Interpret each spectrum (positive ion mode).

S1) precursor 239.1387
70.0657 3 C4H8N+
84.0812 3 C5H10N+
99.0442 3 C5H7O2+
101.0598 4 C5H9O2+
123.0918 56 C7H11N2+
129.1020 3 C6H13N2O+
135.0916 4 C8H11N2+
136.0757 4 C8H10NO+
138.0911 5 C8H12NO+
149.1067 3 C9H13N2+ (loss of C3H6O3)
167.1172 4 C9H15N2O+ (loss of C3H4O2)
179.0808 3 C9H11N2O2+ (loss of C3H8O)
179.1535 5
193.1336 5 C11H17N2O+ (loss of CH2O2)
194.1290 3
195.1127 4 C10H15N2O2+ (loss of C2H4O)
221.0918 3
239.1385 100 C12H19N2O3+ (precursor)
Identity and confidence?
Best ion formula, uncertain: C12H19N2O3+. Elutes at 32 s.

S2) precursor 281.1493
55.0550 36 C4H7+
72.0814 79 C4H10N+
83.0496 14 C5H7O+
84.0449 4 C4H6NO+
84.0812 5 C5H10N+
101.0600 52 C5H9O2+
120.0806 5 C8H10N+
123.0791 6
135.0917 20 C8H11N2+
136.0757 26 C8H10NO+
151.0862 4 C8H11N2O+
163.0864 30 C9H11N2O+
165.0546 7 C9H9O3+
169.0581 5
181.0967 31 C9H13N2O2+
182.0814 20 C9H12NO3+ (loss of C5H9NO)
196.0965 5 C10H14NO3+ (loss of C4H7NO)
281.1491 100 C14H21N2O4+ (precursor)
What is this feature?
Ion formula C14H21N2O4+; adduct and structure open. A better scan would help confirm this. Elutes at 33 s.
Chance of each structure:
  C[N+](C)(C)CC(=O)NC(Cc1ccc(O)cc1)C(=O)O as [M]+, p=30%
  Val-Tyr, CC(C)C(N)C(=O)NC(Cc1ccc(O)cc1)C(=O)O as [M+H]+, p=8%
  none of these, p=62%

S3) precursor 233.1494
56.0502 9 C3H6N+
74.0606 100 C3H8NO+
86.0969 15 C5H12N+
132.1018 24 C6H14NO2+
187.1437 14 C9H19N2O2+ (loss of CH2O2)
215.1383 4 C10H19N2O3+ (loss of H2O)
233.1493 11 C10H21N2O4+ (precursor)
What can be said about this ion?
C10H21N2O4+; most likely C10H20N2O4 as [M+H]+. No structure assigned. Class: Carboxylic acids and derivatives. Elutes at 34 s.
Chance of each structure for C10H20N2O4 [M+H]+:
  Threonylleucine, CC(C)CC(NC(=O)C(N)C(C)O)C(=O)O, p=30%
  Thr-Ile, CCC(C)C(NC(=O)C(N)C(C)O)C(=O)O, p=10%
  none of these, p=60%

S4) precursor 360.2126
70.0657 14 C4H8N+
72.0814 46 C4H10N+
84.0812 21 C5H10N+
86.0969 100 C5H12N+
91.1264 6
95.0211 5
110.0706 5 C5H8N3+
129.1020 12 C6H13N2O+
147.1124 7 C6H15N2O2+
148.0598 12 C5H10NO4+
160.9111 6
185.1647 64 C10H21N2O+
186.1690 7
213.1592 25 C11H21N2O2+
244.1368 6
273.1363 6
307.6646 6
What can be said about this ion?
Tentatively Leu-Val-Glu, CC(C)CC(N)C(=O)NC(C(=O)NC(CCC(=O)O)C(=O)O)C(C)C or a related isomer (C16H29N3O6, [M+H]+). Elutes at 35 s.
Chance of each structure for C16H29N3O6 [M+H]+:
  Val-Ile-Glu, CCC(C)C(NC(=O)C(N)C(C)C)C(=O)NC(CCC(=O)O)C(=O)O, p=6%
  Leu-Val-Glu, CC(C)CC(N)C(=O)NC(C(=O)NC(CCC(=O)O)C(=O)O)C(C)C, p=4%
  Ile-Val-Glu, CCC(C)C(N)C(=O)NC(C(=O)NC(CCC(=O)O)C(=O)O)C(C)C, p=4%
  none of these, p=86%

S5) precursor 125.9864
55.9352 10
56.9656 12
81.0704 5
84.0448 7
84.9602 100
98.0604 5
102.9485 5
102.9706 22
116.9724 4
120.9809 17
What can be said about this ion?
Likely calcium adduct ion: CaC3H4NO2+. Elutes at 37 s.

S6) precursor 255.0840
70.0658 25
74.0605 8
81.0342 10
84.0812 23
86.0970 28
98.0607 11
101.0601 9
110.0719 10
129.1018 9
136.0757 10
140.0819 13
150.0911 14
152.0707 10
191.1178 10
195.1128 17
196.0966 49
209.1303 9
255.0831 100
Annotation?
By mass alone: 152.0707 C8H10NO2+, 150.0911 C9H12NO+, 140.0819 C6H10N3O+, 136.0757 C8H10NO+, 101.0601 C5H9O2+, 98.0607 C5H8NO+, 84.0812 C5H10N+, 81.0342 C5H5O+, 74.0605 C3H8NO+. Commonly read as 136.0757 (tyrosine immonium), 84.0812 (lysine or pipecolate immonium), though other structures fit. Elutes at 38 s.

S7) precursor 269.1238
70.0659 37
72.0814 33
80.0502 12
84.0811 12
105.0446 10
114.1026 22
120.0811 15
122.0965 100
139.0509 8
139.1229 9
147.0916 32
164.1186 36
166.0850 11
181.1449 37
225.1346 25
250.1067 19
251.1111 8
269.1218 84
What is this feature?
Neutral losses: CO2 to 225.1346. By mass alone: 164.1186 C9H14N3+, 139.1229 C8H15N2+, 139.0509 C6H7N2O2+, 114.1026 C5H12N3+, 105.0446 C6H5N2+, 84.0811 C5H10N+, 72.0814 C4H10N+. Elutes at 39 s.

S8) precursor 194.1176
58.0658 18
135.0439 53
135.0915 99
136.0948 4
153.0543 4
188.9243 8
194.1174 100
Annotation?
Best ion formula, uncertain: C11H16NO2+. Elutes at 40 s.

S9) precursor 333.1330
84.0814 5
86.0971 6
123.0441 100 C7H7O2+
130.0653 6
137.0596 15 C8H9O2+
149.0592 26 C9H9O2+
159.0920 9
161.0596 21 C10H9O2+
170.0591 6
173.0594 5 C11H9O2+
175.0747 15 C11H11O2+
187.0750 13 C12H11O2+
205.0858 4 C12H13O3+
279.1012 9 C18H15O3+ (loss of 3 H2O)
285.1114 8 C17H17O4+ (loss of CH4O2)
297.1118 30 C18H17O4+ (loss of 2 H2O)
315.1243 6
What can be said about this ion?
C18H21O6+; most likely C18H20O6 as [M+H]+. No structure assigned. Elutes at 40 s.
Chance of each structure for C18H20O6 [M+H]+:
  OCC1C(Cc2ccc(O)c(O)c2)COC1c1ccc(O)c(O)c1 (in silico), p=9%
  OCC(=Cc1ccc(O)c(O)c1)C(CO)Cc1ccc(O)c(O)c1, p=6%
  none of these, p=85%

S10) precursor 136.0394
55.9350 6
56.9656 4
72.9377 2
79.0548 5
80.0500 34 C5H6N+ (loss of C2O2)
81.0703 4
91.0545 20
93.0702 3
107.0495 4
107.0855 2
108.0446 50 C6H6NO+ (loss of CO)
109.0652 5
119.0491 8
123.0316 2
126.0550 7
136.0392 100 C7H6NO2+ (precursor)
Which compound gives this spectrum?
[M+H-H2O]+ of C7H7NO3; best candidate, uncertain: 5-Aminosalicylic acid, Nc1ccc(O)c(C(=O)O)c1. Class: Benzene and substituted derivatives. Elutes at 41 s.
Chance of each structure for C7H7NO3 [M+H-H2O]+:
  5-Aminosalicylic acid, Nc1ccc(O)c(C(=O)O)c1, p=64%
  3-Hydroxyanthranilic acid, Nc1c(O)cccc1C(=O)O, p=6%
  3-aminosalicylic acid, Nc1cccc(C(=O)O)c1O, p=4%
  none of these, p=26%

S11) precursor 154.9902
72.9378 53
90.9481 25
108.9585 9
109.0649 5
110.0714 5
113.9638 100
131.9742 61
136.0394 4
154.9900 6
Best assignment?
Reads as inorganic or metal-containing ion. Elutes at 45 s.

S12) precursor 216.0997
84.0442 8 C4H6NO+
94.8711 6
121.0647 38 C8H9O+ (loss of C3H6NNaO)
129.1023 8
157.0260 100 C8H6NaO2+ (loss of C3H9N)
170.1169 8
216.1001 22 C11H15NNaO2+ (precursor)
Identity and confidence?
Best ion formula, uncertain: C11H15NNaO2+. A better scan would help confirm this. Elutes at 45 s.

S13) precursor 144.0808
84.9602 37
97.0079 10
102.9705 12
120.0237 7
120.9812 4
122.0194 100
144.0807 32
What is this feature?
Best ion formula, uncertain: C10H10N+. Possibly formed in the source. Much of the strong signal is not assigned to this ion. Elutes at 48 s.

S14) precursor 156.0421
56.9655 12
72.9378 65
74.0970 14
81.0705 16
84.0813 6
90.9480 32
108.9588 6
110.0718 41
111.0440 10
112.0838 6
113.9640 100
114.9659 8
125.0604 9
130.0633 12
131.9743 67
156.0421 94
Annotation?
By mass alone: 111.0440 C6H7O2+. Elutes at 49 s.

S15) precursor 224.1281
87.0445 4 C4H7O2+
101.0600 6 C5H9O2+
104.8690 4
109.1083 3
120.0810 14 C8H10N+
123.0922 4
137.1071 5
166.0859 5 C9H12NO2+ (loss of C3H6O)
180.1018 12 C10H14NO2+ (loss of C2H4O)
224.1279 100 C12H18NO3+ (precursor)
What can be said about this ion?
Best ion formula, uncertain: C12H18NO3+. Elutes at 50 s.

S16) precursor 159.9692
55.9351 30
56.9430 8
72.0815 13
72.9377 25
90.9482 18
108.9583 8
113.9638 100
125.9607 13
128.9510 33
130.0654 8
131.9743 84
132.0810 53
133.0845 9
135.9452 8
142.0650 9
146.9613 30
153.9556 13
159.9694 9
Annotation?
Reads as inorganic or metal-containing ion. Elutes at 52 s.

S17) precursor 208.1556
149.0595 11
149.1073 100 C9H13N2+ (loss of CH5N3)
184.9689 7
203.9383 20
208.1557 36 C10H18N5+ (precursor)
Best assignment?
C10H18N5+; most likely C10H17N5 as [M+H]+. No structure assigned. Elutes at 57 s.
Chance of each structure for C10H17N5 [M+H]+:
  2-[4-(pyridin-2-ylamino)butyl]guanidine, NC(N)=NCCCCNc1ccccn1, p=16%
  Cc1cc(N)nc(CCCN=C(N)N)c1 (in silico), p=3%
  none of these, p=81%

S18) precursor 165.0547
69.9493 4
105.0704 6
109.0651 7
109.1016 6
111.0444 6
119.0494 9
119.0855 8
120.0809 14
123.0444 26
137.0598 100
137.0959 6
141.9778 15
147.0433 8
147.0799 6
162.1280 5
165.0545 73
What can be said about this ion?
Neutral losses: CO to 137.0598, C2H2O to 123.0444. Formula candidates: C9H9O3+ 0.96. Assuming C9H9O3+: assigned ions: 147.0433 C9H7O2+, 137.0598 C8H9O2+, 123.0444 C7H7O2+, 119.0494 C8H7O+, 111.0444 C6H7O2+, 109.0651 C7H9O+. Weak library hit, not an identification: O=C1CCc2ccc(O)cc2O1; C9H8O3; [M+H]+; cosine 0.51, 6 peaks. Elutes at 65 s.

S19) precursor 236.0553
140.9765 6
162.0539 9
166.1778 7
170.2029 6
193.0830 6
208.0603 100 C10H10NO4+ (loss of CO)
236.0549 78 C11H10NO5+ (precursor)
Identity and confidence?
Best ion formula, uncertain: C11H10NO5+. Elutes at 67 s.
Chance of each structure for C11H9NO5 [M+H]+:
  O=C(O)c1cc(=O)c2c(CO)ccc(O)c2[nH]1, p=17%
  O=C1CCn2c1cc1c(c2=O)COC(=O)C1O, p=8%
  4-hydroxy-7-methoxy-1-oxo-2H-isoquinoline-3-carboxylic acid, COc1ccc2c(O)c(C(=O)O)[nH]c(=O)c2c1, p=4%
  none of these, p=71%

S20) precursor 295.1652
55.0551 4 C4H7+
86.0970 100 C5H12N+
136.0756 8 C8H10NO+
182.0814 8 C9H12NO3+
196.0967 10 C10H14NO3+ (loss of C5H9NO)
What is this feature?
Tentatively H-Leu-Tyr-OH, CC(C)CC(N)C(=O)NC(Cc1ccc(O)cc1)C(=O)O or a related isomer (C15H22N2O4, [M+H]+). Elutes at 69 s.
Chance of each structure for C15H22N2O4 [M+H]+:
  H-Leu-Tyr-OH, CC(C)CC(N)C(=O)NC(Cc1ccc(O)cc1)C(=O)O, p=64%
  Ile-Tyr, CCC(C)C(N)C(=O)NC(Cc1ccc(O)cc1)C(=O)O, p=11%
  none of these, p=25%

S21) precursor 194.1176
58.0659 16 C3H8N+
84.9602 3
107.0496 3 C7H7O+ (loss of C4H9NO)
135.0440 60 C8H7O2+ (loss of C3H9N)
188.9251 4
194.1175 100 C11H16NO2+ (precursor)
What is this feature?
[M]+ of C11H16NO2; best candidate, uncertain: (4-carboxyphenyl)methyl-trimethylazanium, C[N+](C)(C)Cc1ccc(C(=O)O)cc1. Elutes at 70 s.
Chance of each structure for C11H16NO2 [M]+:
  (4-carboxyphenyl)methyl-trimethylazanium, C[N+](C)(C)Cc1ccc(C(=O)O)cc1, p=57%
  (3-carboxyphenyl)methyl-trimethylazanium, C[N+](C)(C)Cc1cccc(C(=O)O)c1, p=6%
  none of these, p=37%

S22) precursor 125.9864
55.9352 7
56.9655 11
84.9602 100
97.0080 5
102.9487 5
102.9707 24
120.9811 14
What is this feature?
Likely calcium adduct ion: CaC3H4NO2+. Elutes at 71 s.

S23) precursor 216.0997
71.8990 4
157.0258 100 C8H6NaO2+ (loss of C3H9N)
198.1494 10
216.1002 14 C11H15NNaO2+ (precursor)
What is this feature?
Best ion formula, uncertain: C11H15NNaO2+. A better scan would help confirm this. Elutes at 75 s.

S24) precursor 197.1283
84.0812 27 C5H10N+
105.0439 6 C6H5N2+ (loss of C4H12O2)
130.0863 11 C6H12NO2+ from *CCCCC(N)C(=O)O
134.0962 100 C9H12N+ (loss of CH5NO2)
171.0334 6
174.9846 10
189.0428 7
197.1281 32 C10H17N2O2+ (precursor)
Annotation?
Likely alpha-Amino-1H-pyrrole-1-hexanoic acid, NC(CCCCn1cccc1)C(=O)O (C10H16N2O2, [M+H]+). Class: Carboxylic acids and derivatives. Elutes at 78 s.
Chance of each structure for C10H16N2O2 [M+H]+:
  alpha-Amino-1H-pyrrole-1-hexanoic acid, NC(CCCCn1cccc1)C(=O)O, p=71%
  none of these, p=29%

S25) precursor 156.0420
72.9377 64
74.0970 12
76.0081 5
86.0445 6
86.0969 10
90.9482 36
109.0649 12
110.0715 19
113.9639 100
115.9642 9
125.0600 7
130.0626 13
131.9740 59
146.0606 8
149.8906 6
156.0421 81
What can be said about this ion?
Best ion formula, uncertain: C8H7NNaO+. This ion alone may not settle the call. Much of the strong signal is not assigned to this ion. Elutes at 79 s.

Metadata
Organism or sample type: Rattus norvegicus
Instrument: Q Exactive
Preparation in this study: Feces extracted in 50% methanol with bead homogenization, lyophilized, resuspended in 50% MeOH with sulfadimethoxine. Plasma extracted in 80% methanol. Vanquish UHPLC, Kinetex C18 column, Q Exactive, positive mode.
Extract: methanol-water methanol-water (1:1)
Method: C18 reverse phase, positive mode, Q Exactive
Latitude and longitude as deposited: 42.06 N, 87.67 W
Treatment: control diet
Strain: Sprague Dawley
Time: time point 2
Material: feces
Project: ONR Primary - Stool and Plasma
Accession: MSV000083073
